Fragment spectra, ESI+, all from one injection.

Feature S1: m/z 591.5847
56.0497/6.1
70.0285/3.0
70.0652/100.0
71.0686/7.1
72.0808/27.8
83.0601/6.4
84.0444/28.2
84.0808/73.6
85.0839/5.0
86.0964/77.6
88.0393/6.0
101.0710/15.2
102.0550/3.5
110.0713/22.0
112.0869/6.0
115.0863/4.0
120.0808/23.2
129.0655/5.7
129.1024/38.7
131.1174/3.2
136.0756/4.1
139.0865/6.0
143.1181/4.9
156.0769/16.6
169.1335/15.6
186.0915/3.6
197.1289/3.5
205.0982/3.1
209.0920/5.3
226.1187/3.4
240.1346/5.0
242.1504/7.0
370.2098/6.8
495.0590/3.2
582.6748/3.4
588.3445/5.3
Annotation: Low-mass fragments fit 169.1335 C9H17N2O+, 156.0769 C6H10N3O2+, 139.0865 C7H11N2O+, 129.1024 C6H13N2O+, 129.0655 C5H9N2O2+, 120.0808 C8H10N+, 112.0869 C5H10N3+, 110.0713 C5H8N3+, 101.0710 C4H9N2O+, 88.0393 C3H6NO2+, 86.0964 C5H12N+, 84.0808 C5H10N+, 84.0444 C4H6NO+, 83.0601 C4H7N2+, 72.0808 C4H10N+, 70.0652 C4H8N+, 56.0497 C3H6N+. Retention 242 s.

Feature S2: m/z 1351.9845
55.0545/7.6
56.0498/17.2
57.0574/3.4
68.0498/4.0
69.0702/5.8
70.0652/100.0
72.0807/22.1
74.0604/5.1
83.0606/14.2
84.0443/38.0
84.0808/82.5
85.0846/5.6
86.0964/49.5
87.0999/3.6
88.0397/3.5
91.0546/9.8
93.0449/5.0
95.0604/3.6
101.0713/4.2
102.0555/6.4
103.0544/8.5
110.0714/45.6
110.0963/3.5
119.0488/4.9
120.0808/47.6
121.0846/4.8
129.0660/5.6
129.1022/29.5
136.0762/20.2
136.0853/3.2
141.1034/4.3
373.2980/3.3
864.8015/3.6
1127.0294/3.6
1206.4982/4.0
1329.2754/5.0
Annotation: Low-mass fragments fit 136.0762 C8H10NO+, 129.1022 C6H13N2O+, 129.0660 C5H9N2O2+, 120.0808 C8H10N+, 110.0714 C5H8N3+, 103.0544 C8H7+, 102.0555 C4H8NO2+, 91.0546 C7H7+, 86.0964 C5H12N+, 84.0808 C5H10N+, 84.0443 C4H6NO+, 83.0606 C4H7N2+, 74.0604 C3H8NO+, 72.0807 C4H10N+, 70.0652 C4H8N+, 69.0702 C5H9+, 56.0498 C3H6N+, 55.0545 C4H7+. Retention 295 s.

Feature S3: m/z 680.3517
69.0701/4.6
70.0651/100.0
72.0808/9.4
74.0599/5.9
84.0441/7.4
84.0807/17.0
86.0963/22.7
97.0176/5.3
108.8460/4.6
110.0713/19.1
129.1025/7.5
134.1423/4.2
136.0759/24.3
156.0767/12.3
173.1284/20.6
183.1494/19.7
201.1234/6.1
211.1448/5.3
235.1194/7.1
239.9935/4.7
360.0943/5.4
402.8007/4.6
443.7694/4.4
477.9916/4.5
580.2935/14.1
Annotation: Low-mass fragments fit 173.1284 C8H17N2O2+, 156.0767 C6H10N3O2+, 136.0759 C8H10NO+, 129.1025 C6H13N2O+, 110.0713 C5H8N3+, 86.0963 C5H12N+, 84.0807 C5H10N+, 84.0441 C4H6NO+, 74.0599 C3H8NO+, 72.0808 C4H10N+, 70.0651 C4H8N+. Retention 254 s.

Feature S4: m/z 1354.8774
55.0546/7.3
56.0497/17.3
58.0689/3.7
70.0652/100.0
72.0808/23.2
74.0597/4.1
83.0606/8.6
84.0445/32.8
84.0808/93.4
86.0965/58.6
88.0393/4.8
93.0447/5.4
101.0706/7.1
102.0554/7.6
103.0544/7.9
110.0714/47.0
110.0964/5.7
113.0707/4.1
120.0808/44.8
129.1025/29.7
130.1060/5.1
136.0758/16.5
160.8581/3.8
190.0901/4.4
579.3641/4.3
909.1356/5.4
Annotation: Low-mass fragments fit 136.0758 C8H10NO+, 129.1025 C6H13N2O+, 120.0808 C8H10N+, 110.0964 C7H12N+, 110.0714 C5H8N3+, 103.0544 C8H7+, 102.0554 C4H8NO2+, 101.0706 C4H9N2O+, 93.0447 C5H5N2+, 86.0965 C5H12N+, 84.0808 C5H10N+, 84.0445 C4H6NO+, 83.0606 C4H7N2+, 72.0808 C4H10N+, 70.0652 C4H8N+, 56.0497 C3H6N+, 55.0546 C4H7+. Retention 294 s.

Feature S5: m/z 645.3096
56.0498/14.8 [C3H6N+]
60.0447/5.8 [C2H6NO+]
61.0111/4.0
70.0652/100.0 [C4H8N+]
72.0809/8.8 [C4H10N+]
74.0603/5.4 [C3H8NO+]
83.0603/5.6 [C4H7N2+]
84.0447/8.3 [C4H6NO+]
84.0808/60.4 [C5H10N+]
85.0844/4.9
86.0968/10.2 [C5H12N+]
91.0543/3.3
93.0450/3.2
102.0550/25.7 [C4H8NO2+]
110.0714/24.9 [C5H8N3+]
112.0395/5.7 [C5H6NO2+]
120.0812/14.5 [C8H10N+]
127.0872/3.8
129.1024/28.2 [C6H13N2O+]
130.0504/5.3 [C5H8NO3+]
136.0762/14.8 [C8H10NO+]
167.0818/6.3 [C8H11N2O2+]
195.0766/6.2 [C9H11N2O3+]
213.0878/4.8
215.1392/26.1 [C10H19N2O3+]
241.0816/3.9
342.1311/12.1
399.8402/3.9
413.1655/15.7
495.0013/4.3
Annotation: Ion C27H45N6O12+, likely [M+H]+ of C27H44N6O12; structure open. A better scan would help confirm this. Retention 226 s.

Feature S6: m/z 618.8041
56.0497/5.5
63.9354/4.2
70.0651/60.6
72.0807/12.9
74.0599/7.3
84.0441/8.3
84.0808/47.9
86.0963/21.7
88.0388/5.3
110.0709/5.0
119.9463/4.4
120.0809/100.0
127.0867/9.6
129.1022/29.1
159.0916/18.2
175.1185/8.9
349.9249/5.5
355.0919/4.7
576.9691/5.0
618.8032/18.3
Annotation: Low-mass fragments fit 159.0916 C10H11N2+, 129.1022 C6H13N2O+, 127.0867 C6H11N2O+, 120.0809 C8H10N+, 88.0388 C3H6NO2+, 86.0963 C5H12N+, 84.0808 C5H10N+, 84.0441 C4H6NO+, 74.0599 C3H8NO+, 72.0807 C4H10N+, 70.0651 C4H8N+, 56.0497 C3H6N+. Retention 247 s.

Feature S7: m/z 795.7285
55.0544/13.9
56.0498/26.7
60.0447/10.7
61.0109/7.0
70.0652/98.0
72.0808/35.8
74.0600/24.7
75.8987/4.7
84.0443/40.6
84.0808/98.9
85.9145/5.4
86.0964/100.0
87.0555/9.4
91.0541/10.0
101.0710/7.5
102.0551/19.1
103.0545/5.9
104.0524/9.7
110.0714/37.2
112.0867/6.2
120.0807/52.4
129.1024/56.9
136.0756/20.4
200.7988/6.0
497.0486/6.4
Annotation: Low-mass fragments fit 136.0756 C8H10NO+, 129.1024 C6H13N2O+, 120.0807 C8H10N+, 112.0867 C5H10N3+, 110.0714 C5H8N3+, 103.0545 C8H7+, 102.0551 C4H8NO2+, 101.0710 C4H9N2O+, 91.0541 C7H7+, 87.0555 C3H7N2O+, 86.0964 C5H12N+, 84.0808 C5H10N+, 84.0443 C4H6NO+, 74.0600 C3H8NO+, 72.0808 C4H10N+, 70.0652 C4H8N+, 60.0447 C2H6NO+, 56.0498 C3H6N+, 55.0544 C4H7+. Retention 294 s.

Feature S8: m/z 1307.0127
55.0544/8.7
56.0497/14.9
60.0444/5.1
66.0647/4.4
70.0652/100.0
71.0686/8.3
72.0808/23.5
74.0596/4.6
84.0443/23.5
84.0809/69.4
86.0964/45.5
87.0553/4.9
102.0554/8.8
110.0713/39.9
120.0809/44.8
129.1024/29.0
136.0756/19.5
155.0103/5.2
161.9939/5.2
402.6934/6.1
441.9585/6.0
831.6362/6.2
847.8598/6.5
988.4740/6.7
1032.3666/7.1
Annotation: Low-mass fragments fit 136.0756 C8H10NO+, 129.1024 C6H13N2O+, 120.0809 C8H10N+, 110.0713 C5H8N3+, 102.0554 C4H8NO2+, 86.0964 C5H12N+, 84.0809 C5H10N+, 84.0443 C4H6NO+, 72.0808 C4H10N+, 70.0652 C4H8N+, 60.0444 C2H6NO+, 56.0497 C3H6N+, 55.0544 C4H7+. Retention 293 s.

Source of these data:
Species: Mus musculus
MS platform: Q Exactive
Material: ileum
Extract: 70% methanol
Title: BAAT knockout mouse metabolome
Keywords: Mouse, bile acid, BAAT
